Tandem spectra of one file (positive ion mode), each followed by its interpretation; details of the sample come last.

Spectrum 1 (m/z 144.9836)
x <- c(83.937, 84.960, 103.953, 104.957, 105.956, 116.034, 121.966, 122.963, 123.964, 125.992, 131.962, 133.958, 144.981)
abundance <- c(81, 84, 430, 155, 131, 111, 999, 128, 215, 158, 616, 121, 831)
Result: Reads as inorganic or metal-containing ion. (p = 0.80). Retention 443 s.

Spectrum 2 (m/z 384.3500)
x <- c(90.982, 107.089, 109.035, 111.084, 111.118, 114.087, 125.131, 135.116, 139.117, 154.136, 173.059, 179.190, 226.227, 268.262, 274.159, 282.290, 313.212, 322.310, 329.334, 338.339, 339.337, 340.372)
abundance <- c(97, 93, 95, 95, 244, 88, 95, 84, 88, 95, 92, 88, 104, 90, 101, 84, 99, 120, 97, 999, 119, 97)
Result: Composition C23H46NO3+; not identified further. Retention 443 s.

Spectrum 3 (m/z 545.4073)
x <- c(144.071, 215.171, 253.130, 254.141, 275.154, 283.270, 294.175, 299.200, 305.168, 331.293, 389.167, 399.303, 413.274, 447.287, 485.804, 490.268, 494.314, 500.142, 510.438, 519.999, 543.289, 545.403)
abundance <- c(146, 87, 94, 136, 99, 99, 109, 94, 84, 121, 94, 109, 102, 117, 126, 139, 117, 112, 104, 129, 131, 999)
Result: Best ion formula, uncertain: C28H58NaO8+. This ion alone may not settle the call. Retention 444 s.

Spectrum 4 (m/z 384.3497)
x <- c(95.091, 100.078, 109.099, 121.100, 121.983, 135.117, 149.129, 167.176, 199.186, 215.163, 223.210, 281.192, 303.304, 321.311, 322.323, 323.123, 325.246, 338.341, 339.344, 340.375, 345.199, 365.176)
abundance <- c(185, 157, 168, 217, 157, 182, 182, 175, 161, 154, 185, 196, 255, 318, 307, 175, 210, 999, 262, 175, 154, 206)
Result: Composition C23H46NO3+; not identified further. Retention 444 s.

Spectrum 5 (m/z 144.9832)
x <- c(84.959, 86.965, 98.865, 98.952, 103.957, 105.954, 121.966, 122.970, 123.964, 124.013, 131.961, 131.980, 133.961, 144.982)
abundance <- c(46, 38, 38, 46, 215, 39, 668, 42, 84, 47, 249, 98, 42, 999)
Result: Reads as inorganic or metal-containing ion. (p = 0.80). Retention 448 s.

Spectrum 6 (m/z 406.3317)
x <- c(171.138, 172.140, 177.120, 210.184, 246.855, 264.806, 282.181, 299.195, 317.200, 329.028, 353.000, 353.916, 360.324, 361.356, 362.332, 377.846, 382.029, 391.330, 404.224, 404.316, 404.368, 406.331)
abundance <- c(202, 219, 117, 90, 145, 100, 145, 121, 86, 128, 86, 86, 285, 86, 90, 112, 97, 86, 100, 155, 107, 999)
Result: Best ion formula, uncertain: C23H45NNaO3+. This ion alone may not settle the call. Retention 450 s.

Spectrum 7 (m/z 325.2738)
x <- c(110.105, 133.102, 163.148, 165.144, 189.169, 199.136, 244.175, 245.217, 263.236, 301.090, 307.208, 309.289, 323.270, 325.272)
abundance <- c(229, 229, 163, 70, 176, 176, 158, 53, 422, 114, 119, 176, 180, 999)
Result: Small ions: 163.148 C12H19+. Retention 450 s.

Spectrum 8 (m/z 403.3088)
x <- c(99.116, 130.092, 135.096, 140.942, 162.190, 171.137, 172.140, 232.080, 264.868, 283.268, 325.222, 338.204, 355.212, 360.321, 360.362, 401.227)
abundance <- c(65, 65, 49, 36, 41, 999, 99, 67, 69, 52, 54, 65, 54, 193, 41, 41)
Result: [M+H]+ of C22H42O6; a weak lead is Triethylene glycol bis(2-ethylhexanoate), CCCCC(CC)C(=O)OCCOCCOCCOC(=O)C(CC)CCCC or something close to it. A better scan would help confirm this. (p = 0.53). Retention 451 s.
Peaks: m/z 99.116 C7H15+; m/z 171.137 C10H19O2+
Chance of each structure for C22H42O6 [M+H]+: Triethylene glycol bis(2-ethylhexanoate), CCCCC(CC)C(=O)OCCOCCOCCOC(=O)C(CC)CCCC: 12%; 2-[2-[2-(2-ethylhexanoyloxy)ethoxy]ethoxy]ethyl octanoate, CCCCCCCC(=O)OCCOCCOCCOC(=O)C(CC)CCCC: 3%; not listed: 85%

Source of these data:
Source: Homo sapiens
Mass spectrometer: maXis
Run details: clinical group: healthy; material: hand skin swab; method: C18 reverse phase, ESI positive, maXis; extract: ethanol-water (1:1)
Project: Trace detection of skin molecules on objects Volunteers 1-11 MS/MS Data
Keywords: proteomics
